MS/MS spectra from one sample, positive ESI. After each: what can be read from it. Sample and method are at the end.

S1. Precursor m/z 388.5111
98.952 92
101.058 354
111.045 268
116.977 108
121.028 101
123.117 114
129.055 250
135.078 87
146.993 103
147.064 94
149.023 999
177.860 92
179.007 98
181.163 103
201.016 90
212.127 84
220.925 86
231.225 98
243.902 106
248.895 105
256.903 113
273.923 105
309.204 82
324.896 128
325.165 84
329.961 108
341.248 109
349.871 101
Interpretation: Low-mass fragments fit 129.055 C6H9O3+, 123.117 C9H15+, 111.045 C6H7O2+. It comes off at 0.2 min.

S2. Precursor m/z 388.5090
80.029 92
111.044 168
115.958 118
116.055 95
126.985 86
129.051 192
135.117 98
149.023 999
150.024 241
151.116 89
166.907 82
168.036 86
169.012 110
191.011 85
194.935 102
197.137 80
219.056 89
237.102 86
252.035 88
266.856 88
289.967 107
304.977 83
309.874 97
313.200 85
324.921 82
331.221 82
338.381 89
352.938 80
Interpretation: Low-mass fragments fit 135.117 C10H15+. It comes off at 3.3 min.

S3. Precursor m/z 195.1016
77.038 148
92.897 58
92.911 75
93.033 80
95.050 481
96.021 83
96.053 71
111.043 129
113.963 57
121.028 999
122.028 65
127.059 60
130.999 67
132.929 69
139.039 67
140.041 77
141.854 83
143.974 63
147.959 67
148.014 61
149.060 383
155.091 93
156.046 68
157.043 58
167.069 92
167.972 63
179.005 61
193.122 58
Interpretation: Likely formula C11H14O3 ([M+H]+, ion C11H15O3+). It comes off at 5.9 min.
Peak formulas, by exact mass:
- m/z 77.038 C6H5+
- m/z 93.033 C6H5O+
- m/z 95.050 C6H7O+
- m/z 111.043 C6H7O2+ (loss of C5H8O)
- m/z 121.028 C7H5O2+ (loss of C4H10O)
- m/z 139.039 C7H7O3+ (loss of C4H8)
- m/z 149.060 C9H9O2+ (loss of C2H6O)
- m/z 167.069 C9H11O3+ (loss of C2H4)
Ranked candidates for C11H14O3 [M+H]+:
- Butyl paraben, CCCCOC(=O)c1ccc(O)cc1 (0.16)
- Isobutyl 4-hydroxybenzoate, CC(C)COC(=O)c1ccc(O)cc1 (0.05)
- Butyl salicylate, CCCCOC(=O)c1ccccc1O (0.03)
- not listed (0.76)

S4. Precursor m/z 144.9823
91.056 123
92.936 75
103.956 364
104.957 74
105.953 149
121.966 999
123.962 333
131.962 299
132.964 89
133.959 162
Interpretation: Reads as inorganic or metal-containing ion. It comes off at 7.9 min.

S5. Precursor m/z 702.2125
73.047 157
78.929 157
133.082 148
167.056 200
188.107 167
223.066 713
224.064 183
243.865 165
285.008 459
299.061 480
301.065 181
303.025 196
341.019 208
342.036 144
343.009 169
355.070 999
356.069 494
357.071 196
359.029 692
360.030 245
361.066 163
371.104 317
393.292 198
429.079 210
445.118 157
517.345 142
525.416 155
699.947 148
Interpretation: Reads as siloxane background ion. This scan alone may not settle the call. It comes off at 9.6 min.

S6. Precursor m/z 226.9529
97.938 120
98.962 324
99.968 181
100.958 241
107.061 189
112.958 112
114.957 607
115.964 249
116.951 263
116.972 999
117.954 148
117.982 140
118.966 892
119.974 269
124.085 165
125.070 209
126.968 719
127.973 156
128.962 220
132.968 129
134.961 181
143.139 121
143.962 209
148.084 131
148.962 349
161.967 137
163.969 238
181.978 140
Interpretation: Reads as inorganic or metal-containing ion. It comes off at 14.0 min.

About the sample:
Mass spectrometer: maXis
Run type: standard
Material: 137 standards mixture
Dose: 100pM
Method: maXis, positive mode
Dataset: 137 Standards maXis No Background Positive
